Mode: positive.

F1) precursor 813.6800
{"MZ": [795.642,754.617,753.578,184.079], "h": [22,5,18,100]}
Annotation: Tentative composition C47H94N2O6P+. A better scan would help confirm this. Some main peaks are unassigned, so the spectrum may be mixed. Eluted at 23.5 min.

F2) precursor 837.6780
{"MZ": [837.680,779.615,778.607,655.622,654.614,653.597,632.634,146.982], "h": [4,3,46,6,100,3,8,24], "assignment": ["C47H95N2NaO6P+ precursor","","C44H86NNaO6P+ loss of C3H9N","","C42H81NNaO2+","","C42H82NO2+","C2H5NaO4P+"]}
Annotation: Probably SM 42:1;O2, C47H95N2O6P, as [M+Na]+. Eluted at 23.5 min.

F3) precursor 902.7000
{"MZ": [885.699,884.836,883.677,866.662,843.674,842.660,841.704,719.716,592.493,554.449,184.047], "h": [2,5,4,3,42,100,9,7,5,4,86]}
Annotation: Tentative composition C54H97NO7P+. A better scan would help confirm this. Eluted at 23.5 min.

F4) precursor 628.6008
{"MZ": [611.352,610.589,598.576,467.430,411.379,341.333,282.242,280.235,264.255,262.252], "h": [3,100,14,2,2,5,2,4,23,39], "assignment": ["","C42H76NO+ loss of H2O","","","","","","","","C18H32N+"]}
Annotation: Ion C42H78NO2+, likely [M+H-H2O]+ of C42H79NO3; structure open. Eluted at 23.6 min.

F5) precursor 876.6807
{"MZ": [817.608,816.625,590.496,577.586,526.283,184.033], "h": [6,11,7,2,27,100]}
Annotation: Tentative composition C52H95NO7P+. A better scan would help confirm this. Some main peaks are unassigned, so the spectrum may be mixed. Eluted at 23.6 min.

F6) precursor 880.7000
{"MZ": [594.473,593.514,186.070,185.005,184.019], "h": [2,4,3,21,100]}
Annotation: Tentative composition C52H97NO7P+. What was isolated is the M+2 isotope of that ion. Eluted at 23.8 min.

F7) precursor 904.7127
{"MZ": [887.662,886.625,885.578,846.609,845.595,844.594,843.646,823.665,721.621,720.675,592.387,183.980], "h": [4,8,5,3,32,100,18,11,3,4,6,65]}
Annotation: Tentative composition C54H99NO7P+. A better scan would help confirm this. Some main peaks are unassigned, so the spectrum may be mixed. Eluted at 23.8 min.

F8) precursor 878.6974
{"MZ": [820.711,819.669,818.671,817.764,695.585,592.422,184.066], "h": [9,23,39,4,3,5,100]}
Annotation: Tentative composition C52H97NO7P+. A better scan would help confirm this. Eluted at 23.9 min.

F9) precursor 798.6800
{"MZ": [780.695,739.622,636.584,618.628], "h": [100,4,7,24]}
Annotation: Tentative composition C47H92NO8+. Some main peaks are unassigned, so the spectrum may be mixed. Eluted at 23.9 min.

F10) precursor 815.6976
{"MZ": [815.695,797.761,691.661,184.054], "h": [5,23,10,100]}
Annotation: Tentative composition C47H96N2O6P+. Eluted at 23.9 min.

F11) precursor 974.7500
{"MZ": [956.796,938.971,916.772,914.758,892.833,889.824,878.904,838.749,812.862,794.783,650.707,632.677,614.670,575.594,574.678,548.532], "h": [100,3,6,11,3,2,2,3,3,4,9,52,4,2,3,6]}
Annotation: Tentative composition C54H104NO13+. A better scan would help confirm this. Eluted at 24.0 min.

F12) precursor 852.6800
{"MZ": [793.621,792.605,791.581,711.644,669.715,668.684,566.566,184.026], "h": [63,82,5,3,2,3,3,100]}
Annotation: Tentative composition C50H95NO7P+. A better scan would help confirm this. Eluted at 24.0 min.

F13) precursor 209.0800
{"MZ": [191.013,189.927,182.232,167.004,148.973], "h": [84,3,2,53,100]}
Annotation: Reads as siloxane background ion. A better scan would help confirm this. Eluted at 24.0 min.

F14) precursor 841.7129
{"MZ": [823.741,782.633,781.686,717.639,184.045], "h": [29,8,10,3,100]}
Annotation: Tentative composition C49H98N2O6P+. A better scan would help confirm this. Eluted at 24.1 min.

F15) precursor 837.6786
{"MZ": [837.681,779.615,778.607,655.621,654.615,632.634,614.622,146.982], "h": [4,3,44,6,100,2,2,11], "assignment": ["C47H95N2NaO6P+ precursor","","C44H86NNaO6P+ loss of C3H9N","","","","","C2H5NaO4P+"]}
Annotation: Probably SM 42:1;O2, C47H95N2O6P, as [M+Na]+. Eluted at 24.2 min.

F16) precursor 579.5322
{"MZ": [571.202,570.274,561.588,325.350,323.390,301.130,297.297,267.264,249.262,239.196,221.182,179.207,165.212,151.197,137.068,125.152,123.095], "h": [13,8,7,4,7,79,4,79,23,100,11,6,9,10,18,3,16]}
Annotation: The ion is C37H71O4+. A better scan would help confirm this. Eluted at 24.3 min.

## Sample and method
Source: Homo sapiens
Mass spectrometer: LTQ Velos ETD
Study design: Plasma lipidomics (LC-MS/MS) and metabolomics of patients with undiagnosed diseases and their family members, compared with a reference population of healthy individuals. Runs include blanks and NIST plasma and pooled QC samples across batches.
Sample: method: LC-MS/MS lipidomics, positive mode; material: blood plasma; clinical group: undiagnosed disease network participant (proband or relative)
Title: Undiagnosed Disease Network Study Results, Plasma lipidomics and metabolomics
